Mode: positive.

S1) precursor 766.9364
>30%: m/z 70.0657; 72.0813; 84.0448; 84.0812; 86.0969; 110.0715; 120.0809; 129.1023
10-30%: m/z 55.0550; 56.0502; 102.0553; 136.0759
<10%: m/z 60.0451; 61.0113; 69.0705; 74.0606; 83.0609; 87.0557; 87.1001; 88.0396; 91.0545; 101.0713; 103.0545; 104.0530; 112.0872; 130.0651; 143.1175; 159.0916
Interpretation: Low-mass fragments fit 159.0916 C10H11N2+, 143.1175 C7H15N2O+, 136.0759 C8H10NO+, 130.0651 C9H8N+, 129.1023 C6H13N2O+, 120.0809 C8H10N+, 112.0872 C5H10N3+, 110.0715 C5H8N3+, 103.0545 C8H7+, 102.0553 C4H8NO2+, 101.0713 C4H9N2O+, 91.0545 C7H7+, 87.0557 C3H7N2O+, 86.0969 C5H12N+, 84.0812 C5H10N+, 84.0448 C4H6NO+, 83.0609 C4H7N2+. Often a marker: 136.0759 (tyrosine immonium), 120.0809 (phenylalanine immonium), 110.0715 (histidine immonium); isomers are possible. Retention time: 170 s.

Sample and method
Species: Mus musculus
Instrument: Q Exactive
This injection: run type: standard; method: C8 column, positive mode, Q Exactive
Title: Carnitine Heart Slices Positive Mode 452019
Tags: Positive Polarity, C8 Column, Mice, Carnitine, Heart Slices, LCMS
